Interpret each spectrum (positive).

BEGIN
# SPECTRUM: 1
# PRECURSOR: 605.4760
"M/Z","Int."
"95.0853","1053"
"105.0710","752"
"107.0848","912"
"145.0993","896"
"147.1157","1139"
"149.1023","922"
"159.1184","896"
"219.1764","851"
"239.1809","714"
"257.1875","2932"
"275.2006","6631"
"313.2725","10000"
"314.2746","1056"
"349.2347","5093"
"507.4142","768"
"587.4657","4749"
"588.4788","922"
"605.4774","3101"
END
Tentative composition C37H65O6+. It comes off at 983 s.
Annotated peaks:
- m/z 95.0853 C7H11+
- m/z 107.0848 C8H11+
- m/z 145.0993 C11H13+
- m/z 257.1875 C18H25O+
- m/z 313.2725 C19H37O3+
- m/z 349.2347 C21H33O4+
- m/z 507.4142 C35H55O2+ (C2H10O4 lost)
- m/z 587.4657 C37H63O5+ (H2O lost)
- m/z 605.4774 C37H65O6+ (precursor)

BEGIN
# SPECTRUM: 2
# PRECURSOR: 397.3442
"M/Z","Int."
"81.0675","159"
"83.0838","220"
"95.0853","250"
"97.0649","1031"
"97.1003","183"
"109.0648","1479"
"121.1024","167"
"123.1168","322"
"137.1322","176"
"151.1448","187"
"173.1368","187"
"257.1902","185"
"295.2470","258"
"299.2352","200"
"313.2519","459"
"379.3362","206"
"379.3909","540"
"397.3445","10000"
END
Tentative composition C28H45O+. Class: Steroids and steroid derivatives. It comes off at 983 s.
Annotated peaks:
- m/z 95.0853 C7H11+
- m/z 97.0649 C6H9O+
- m/z 97.1003 C7H13+
- m/z 109.0648 C7H9O+
- m/z 123.1168 C9H15+
- m/z 137.1322 C10H17+
- m/z 299.2352 C21H31O+ (C7H14 lost)
- m/z 313.2519 C22H33O+ (C6H12 lost)
- m/z 397.3445 C28H45O+ (precursor)
Possible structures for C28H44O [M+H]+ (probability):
- C=CC(C)CCCC(C)C1CCC2C3CCC4=CC(=O)CCC4(C)C3CCC12C: 13%
- CC(C)=C(C)CCC(C)C1CCC2C3CCC4=CC(=O)CCC4(C)C3CCC12C: 12%
- C=C(C)C(C)CCC(C)C1CCC2C3CCC4=CC(=O)CCC4(C)C3CCC12C: 8%
- CC(C)C(C)C=CC(C)C1CCC2C3CCC4=CC(=O)CCC4(C)C3CCC12C: 3%
- none of these: 64%

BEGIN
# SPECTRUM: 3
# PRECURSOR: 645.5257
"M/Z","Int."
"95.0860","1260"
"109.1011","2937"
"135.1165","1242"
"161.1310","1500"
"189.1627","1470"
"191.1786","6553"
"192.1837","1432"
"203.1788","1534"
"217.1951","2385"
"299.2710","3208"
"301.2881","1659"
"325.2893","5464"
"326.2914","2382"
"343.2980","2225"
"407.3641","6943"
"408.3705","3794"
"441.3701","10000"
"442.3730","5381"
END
By mass alone: 109.1011 C8H13+. No confident formula. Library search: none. It comes off at 984 s.

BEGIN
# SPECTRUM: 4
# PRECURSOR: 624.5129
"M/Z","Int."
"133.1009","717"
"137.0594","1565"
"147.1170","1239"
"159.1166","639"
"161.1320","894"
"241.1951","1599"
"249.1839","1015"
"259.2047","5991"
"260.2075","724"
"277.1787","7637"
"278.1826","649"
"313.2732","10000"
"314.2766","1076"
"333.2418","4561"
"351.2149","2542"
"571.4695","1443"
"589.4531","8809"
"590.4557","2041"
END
By mass alone: 137.0594 C8H9O2+. No confident formula. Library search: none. It comes off at 986 s.

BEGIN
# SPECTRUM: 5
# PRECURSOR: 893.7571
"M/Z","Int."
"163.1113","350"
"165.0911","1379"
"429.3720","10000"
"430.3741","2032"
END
Ion formula C58H101O6+; adduct and structure open. Another ion of the same compound would help confirm this. It comes off at 987 s.

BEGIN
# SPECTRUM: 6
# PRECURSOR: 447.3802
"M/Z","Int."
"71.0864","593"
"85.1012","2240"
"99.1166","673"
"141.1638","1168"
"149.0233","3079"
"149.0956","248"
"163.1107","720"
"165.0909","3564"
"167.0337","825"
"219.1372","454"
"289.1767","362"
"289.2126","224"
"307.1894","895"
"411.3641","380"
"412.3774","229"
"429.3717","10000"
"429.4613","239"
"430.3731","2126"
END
Tentative composition C29H51O3+. Another ion of the same compound would help confirm this. It comes off at 988 s.
Annotated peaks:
- m/z 85.1012 C6H13+
- m/z 99.1166 C7H15+
- m/z 163.1107 C11H15O+
- m/z 219.1372 C14H19O2+
- m/z 429.3717 C29H49O2+ (H2O lost)

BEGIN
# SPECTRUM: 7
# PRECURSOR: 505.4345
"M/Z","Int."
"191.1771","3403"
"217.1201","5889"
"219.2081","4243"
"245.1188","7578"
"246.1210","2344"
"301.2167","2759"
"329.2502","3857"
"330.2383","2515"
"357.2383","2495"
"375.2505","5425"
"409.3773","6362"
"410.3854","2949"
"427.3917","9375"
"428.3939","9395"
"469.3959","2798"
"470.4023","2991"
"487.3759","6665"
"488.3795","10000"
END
No confident formula. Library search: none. It comes off at 988 s.

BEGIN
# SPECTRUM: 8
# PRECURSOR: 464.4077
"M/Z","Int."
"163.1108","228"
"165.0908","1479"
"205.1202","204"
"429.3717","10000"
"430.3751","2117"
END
Likely formula C29H50O3 ([M+NH4]+, ion C29H54NO3+). Class: Prenol lipids. It comes off at 989 s.
Annotated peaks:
- m/z 429.3717 C29H49O2+ (H2O + NH3 lost)
Possible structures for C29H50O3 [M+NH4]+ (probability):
- Tocopherylquinone, CC1=C(C)C(=O)C(CCC(C)(O)CCCC(C)CCCC(C)CCCC(C)C)=C(C)C1=O: 30%
- Cc1c(C)c2c(c(C)c1O)CCC(C)(CCCC(C)CCCC(C)CCCC(C)(C)O)O2: 17%
- Cc1c(O)c(C)c2c(c1CO)OC(C)(CCCC(C)CCCC(C)CCCC(C)C)CC2: 16%
- CCCCCCCCCCCCCCCCC(C)(O)CCC1=C(C)C(=O)C(C)=C(C)C1=O: 8%
- none of these: 29%

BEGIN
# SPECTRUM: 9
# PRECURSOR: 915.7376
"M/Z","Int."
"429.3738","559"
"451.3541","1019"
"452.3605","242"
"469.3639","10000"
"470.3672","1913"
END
Tentative composition C58H100NaO6+. It comes off at 990 s.
Annotated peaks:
- m/z 451.3541 C31H47O2+

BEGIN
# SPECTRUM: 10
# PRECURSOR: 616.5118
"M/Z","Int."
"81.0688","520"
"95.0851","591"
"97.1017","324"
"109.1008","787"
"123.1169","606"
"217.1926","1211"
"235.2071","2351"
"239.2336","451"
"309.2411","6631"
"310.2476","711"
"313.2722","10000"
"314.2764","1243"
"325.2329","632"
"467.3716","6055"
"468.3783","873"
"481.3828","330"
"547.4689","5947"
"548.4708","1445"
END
Tentative composition C35H70NO7+. It comes off at 990 s.
Annotated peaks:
- m/z 81.0688 C6H9+
- m/z 95.0851 C7H11+
- m/z 109.1008 C8H13+
- m/z 123.1169 C9H15+
- m/z 217.1926 C16H25+
- m/z 309.2411 C19H33O3+
- m/z 313.2722 C19H37O3+

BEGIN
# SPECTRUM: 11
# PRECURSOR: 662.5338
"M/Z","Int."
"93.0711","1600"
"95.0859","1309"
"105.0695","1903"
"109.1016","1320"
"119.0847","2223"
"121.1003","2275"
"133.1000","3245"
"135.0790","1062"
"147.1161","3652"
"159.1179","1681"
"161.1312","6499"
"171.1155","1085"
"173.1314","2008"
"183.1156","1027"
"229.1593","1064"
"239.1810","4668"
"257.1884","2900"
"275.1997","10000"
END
Likely formula C40H68O6 ([M+NH4]+, ion C40H72NO6+). It comes off at 990 s.
Annotated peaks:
- m/z 105.0695 C8H9+
- m/z 119.0847 C9H11+
- m/z 135.0790 C9H11O+
- m/z 171.1155 C13H15+
- m/z 173.1314 C13H17+
- m/z 183.1156 C14H15+
- m/z 257.1884 C18H25O+
- m/z 275.1997 C18H27O2+

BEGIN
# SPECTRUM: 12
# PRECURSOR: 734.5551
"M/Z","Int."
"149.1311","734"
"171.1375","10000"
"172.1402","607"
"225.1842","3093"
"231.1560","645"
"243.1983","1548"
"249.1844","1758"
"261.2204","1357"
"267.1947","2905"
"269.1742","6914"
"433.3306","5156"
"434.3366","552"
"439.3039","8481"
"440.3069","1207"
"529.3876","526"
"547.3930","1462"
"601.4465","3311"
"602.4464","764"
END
By mass alone: 171.1375 C10H19O2+. No confident formula. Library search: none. It comes off at 991 s.

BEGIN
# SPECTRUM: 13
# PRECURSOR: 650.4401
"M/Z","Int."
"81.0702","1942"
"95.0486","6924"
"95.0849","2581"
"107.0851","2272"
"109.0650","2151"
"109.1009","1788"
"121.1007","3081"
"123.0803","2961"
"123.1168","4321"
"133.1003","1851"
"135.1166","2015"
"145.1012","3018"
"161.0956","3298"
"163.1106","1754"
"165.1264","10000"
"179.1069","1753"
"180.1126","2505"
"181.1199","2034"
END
Tentative composition C40H60NO6+. Another ion of the same compound would help confirm this. It comes off at 993 s.
Annotated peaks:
- m/z 81.0702 C6H9+
- m/z 95.0486 C6H7O+
- m/z 95.0849 C7H11+
- m/z 107.0851 C8H11+
- m/z 109.1009 C8H13+
- m/z 123.0803 C8H11O+
- m/z 123.1168 C9H15+
- m/z 161.0956 C11H13O+
- m/z 163.1106 C11H15O+
- m/z 165.1264 C11H17O+
- m/z 180.1126 C11H16O2+•
- m/z 181.1199 C11H17O2+

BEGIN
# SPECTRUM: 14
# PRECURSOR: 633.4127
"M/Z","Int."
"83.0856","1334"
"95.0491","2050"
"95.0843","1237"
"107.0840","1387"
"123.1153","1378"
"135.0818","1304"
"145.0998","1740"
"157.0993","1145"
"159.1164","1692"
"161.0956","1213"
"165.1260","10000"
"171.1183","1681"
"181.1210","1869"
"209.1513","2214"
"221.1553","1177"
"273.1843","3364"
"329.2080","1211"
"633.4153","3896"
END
Tentative composition C40H57O6+. It comes off at 993 s.
Annotated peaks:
- m/z 83.0856 C6H11+
- m/z 95.0491 C6H7O+
- m/z 95.0843 C7H11+
- m/z 107.0840 C8H11+
- m/z 123.1153 C9H15+
- m/z 145.0998 C11H13+
- m/z 157.0993 C12H13+
- m/z 159.1164 C12H15+
- m/z 161.0956 C11H13O+
- m/z 165.1260 C11H17O+
- m/z 181.1210 C11H17O2+
- m/z 209.1513 C13H21O2+
- m/z 273.1843 C18H25O2+
- m/z 329.2080 C21H29O3+
- m/z 633.4153 C40H57O6+ (precursor)

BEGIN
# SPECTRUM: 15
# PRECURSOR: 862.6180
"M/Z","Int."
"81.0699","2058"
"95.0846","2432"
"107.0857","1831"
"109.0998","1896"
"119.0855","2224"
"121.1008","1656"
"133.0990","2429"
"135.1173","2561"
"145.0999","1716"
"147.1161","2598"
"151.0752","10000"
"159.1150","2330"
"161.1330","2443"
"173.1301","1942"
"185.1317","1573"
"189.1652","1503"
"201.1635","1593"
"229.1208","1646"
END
By mass alone: 159.1150 C12H15+, 145.0999 C11H13+, 109.0998 C8H13+, 95.0846 C7H11+, 81.0699 C6H9+. No confident formula. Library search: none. It comes off at 995 s.

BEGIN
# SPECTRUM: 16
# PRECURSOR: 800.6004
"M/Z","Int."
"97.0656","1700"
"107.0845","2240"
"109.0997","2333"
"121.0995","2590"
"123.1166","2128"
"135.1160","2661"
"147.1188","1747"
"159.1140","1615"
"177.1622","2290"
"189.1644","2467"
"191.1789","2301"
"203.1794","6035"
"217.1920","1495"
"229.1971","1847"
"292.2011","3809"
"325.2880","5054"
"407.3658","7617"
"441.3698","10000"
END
Likely formula C48H78O8 ([M+NH4]+, ion C48H82NO8+). It comes off at 995 s.
Annotated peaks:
- m/z 107.0845 C8H11+
- m/z 109.0997 C8H13+
- m/z 123.1166 C9H15+
- m/z 177.1622 C13H21+
- m/z 191.1789 C14H23+
- m/z 292.2011 C18H28O3+•
- m/z 325.2880 C24H37+
- m/z 407.3658 C30H47+
- m/z 441.3698 C30H49O2+

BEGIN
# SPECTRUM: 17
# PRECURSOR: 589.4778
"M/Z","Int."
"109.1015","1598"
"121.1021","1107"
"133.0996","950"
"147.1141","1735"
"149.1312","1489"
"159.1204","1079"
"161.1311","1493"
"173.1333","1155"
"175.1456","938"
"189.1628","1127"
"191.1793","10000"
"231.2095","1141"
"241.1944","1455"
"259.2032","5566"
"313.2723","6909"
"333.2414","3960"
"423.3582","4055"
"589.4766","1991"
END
No confident formula. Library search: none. It comes off at 997 s.

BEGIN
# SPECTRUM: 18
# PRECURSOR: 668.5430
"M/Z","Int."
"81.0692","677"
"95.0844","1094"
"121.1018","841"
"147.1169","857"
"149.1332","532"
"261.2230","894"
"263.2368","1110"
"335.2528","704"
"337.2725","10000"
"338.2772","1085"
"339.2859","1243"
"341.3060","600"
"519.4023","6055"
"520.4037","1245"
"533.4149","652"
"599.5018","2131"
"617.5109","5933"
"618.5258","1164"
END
Tentative composition C39H74NO7+. It comes off at 997 s.

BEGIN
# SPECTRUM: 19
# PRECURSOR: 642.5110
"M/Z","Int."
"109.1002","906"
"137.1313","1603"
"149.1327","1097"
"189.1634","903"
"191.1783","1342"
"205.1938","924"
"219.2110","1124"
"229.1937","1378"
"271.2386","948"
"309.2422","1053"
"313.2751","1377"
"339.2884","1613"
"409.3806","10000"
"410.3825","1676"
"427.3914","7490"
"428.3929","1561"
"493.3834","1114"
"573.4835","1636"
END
By mass alone: 137.1313 C10H17+, 109.1002 C8H13+. No confident formula. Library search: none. It comes off at 999 s.

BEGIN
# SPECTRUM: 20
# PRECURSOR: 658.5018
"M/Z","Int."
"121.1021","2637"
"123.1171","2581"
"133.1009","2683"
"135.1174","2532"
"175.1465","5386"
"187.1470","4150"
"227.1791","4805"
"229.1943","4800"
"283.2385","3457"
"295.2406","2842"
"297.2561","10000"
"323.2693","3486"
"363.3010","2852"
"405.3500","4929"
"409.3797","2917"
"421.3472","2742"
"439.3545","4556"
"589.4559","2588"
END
No confident formula. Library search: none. It comes off at 1000 s.

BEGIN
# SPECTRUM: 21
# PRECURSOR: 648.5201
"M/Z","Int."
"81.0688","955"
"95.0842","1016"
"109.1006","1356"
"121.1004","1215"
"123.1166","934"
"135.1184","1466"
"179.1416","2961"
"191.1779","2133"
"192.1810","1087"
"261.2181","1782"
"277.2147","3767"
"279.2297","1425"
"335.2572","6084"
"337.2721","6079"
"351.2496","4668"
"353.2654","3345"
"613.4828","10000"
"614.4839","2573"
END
Ion formula C39H70NO6+; adduct and structure open. Class: Glycerolipids. It comes off at 1000 s.
Annotated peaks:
- m/z 81.0688 C6H9+
- m/z 95.0842 C7H11+
- m/z 109.1006 C8H13+
- m/z 123.1166 C9H15+
- m/z 179.1416 C12H19O+
- m/z 191.1779 C14H23+
- m/z 261.2181 C18H29O+
- m/z 277.2147 C18H29O2+
- m/z 279.2297 C18H31O2+
- m/z 335.2572 C21H35O3+
- m/z 337.2721 C21H37O3+
- m/z 351.2496 C21H35O4+
- m/z 353.2654 C21H37O4+

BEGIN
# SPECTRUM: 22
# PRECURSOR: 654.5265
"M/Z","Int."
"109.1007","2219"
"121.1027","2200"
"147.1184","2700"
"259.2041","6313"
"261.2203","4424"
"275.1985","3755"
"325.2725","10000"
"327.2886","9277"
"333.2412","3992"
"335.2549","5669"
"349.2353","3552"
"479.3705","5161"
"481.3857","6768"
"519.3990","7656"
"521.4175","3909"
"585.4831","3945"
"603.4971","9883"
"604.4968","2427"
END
By mass alone: 109.1007 C8H13+. Tentative formulas, best first: C38H72NO7+ (score 0.44, explains 79%). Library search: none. It comes off at 1001 s.

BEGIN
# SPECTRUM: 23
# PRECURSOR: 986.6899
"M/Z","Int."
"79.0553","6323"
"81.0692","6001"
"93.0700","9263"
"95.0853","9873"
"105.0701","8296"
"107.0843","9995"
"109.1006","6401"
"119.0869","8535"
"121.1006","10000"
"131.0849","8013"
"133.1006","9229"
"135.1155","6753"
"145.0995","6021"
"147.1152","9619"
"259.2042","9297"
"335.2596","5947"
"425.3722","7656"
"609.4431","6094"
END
Tentative composition C57H96NO12+. It comes off at 1001 s.
Annotated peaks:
- m/z 81.0692 C6H9+
- m/z 93.0700 C7H9+
- m/z 95.0853 C7H11+
- m/z 107.0843 C8H11+
- m/z 109.1006 C8H13+
- m/z 131.0849 C10H11+
- m/z 145.0995 C11H13+
- m/z 259.2042 C18H27O+
- m/z 335.2596 C24H33N+•
- m/z 425.3722 C30H49O+

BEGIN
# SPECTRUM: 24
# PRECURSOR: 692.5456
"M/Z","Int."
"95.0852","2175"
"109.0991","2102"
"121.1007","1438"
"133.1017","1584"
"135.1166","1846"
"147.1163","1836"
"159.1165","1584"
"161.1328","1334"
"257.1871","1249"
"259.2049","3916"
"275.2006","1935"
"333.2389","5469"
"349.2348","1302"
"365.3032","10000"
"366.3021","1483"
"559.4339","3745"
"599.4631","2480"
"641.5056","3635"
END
Tentative composition C41H74NO7+. It comes off at 1001 s.
Annotated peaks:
- m/z 95.0852 C7H11+
- m/z 159.1165 C12H15+
- m/z 257.1871 C18H25O+
- m/z 259.2049 C18H27O+
- m/z 333.2389 C21H33O3+
- m/z 349.2348 C21H33O4+
- m/z 365.3032 C23H41O3+
- m/z 599.4631 C38H63O5+ (C3H11NO2 lost)

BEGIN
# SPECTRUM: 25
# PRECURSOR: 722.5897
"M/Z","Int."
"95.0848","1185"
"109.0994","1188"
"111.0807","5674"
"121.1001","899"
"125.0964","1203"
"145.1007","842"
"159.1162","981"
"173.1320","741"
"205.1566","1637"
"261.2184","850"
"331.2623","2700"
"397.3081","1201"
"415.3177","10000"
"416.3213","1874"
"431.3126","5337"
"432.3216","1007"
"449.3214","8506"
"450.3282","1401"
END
By mass alone: 173.1320 C13H17+, 159.1162 C12H15+, 145.1007 C11H13+, 109.0994 C8H13+, 95.0848 C7H11+. No confident formula. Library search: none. It comes off at 1002 s.

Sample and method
Species: Euphorbia lagascae
Instrument: maXis
Preparation in this study: Frozen whole plants ground, extracted with ethyl acetate then acetonitrile under sonication, redissolved at 10 mg/ml in methanol/acetonitrile 3:7 with ammonium formate; qTOF maXis II, ESI positive, reverse phase C18.
Extract: ethyl acetate then acetonitrile
Setting: botanical garden greenhouse
Method: LC-MS/MS reverse phase C18, ESI positive, qTOF maXis II
Material: whole plant, pooled specimens
Dataset: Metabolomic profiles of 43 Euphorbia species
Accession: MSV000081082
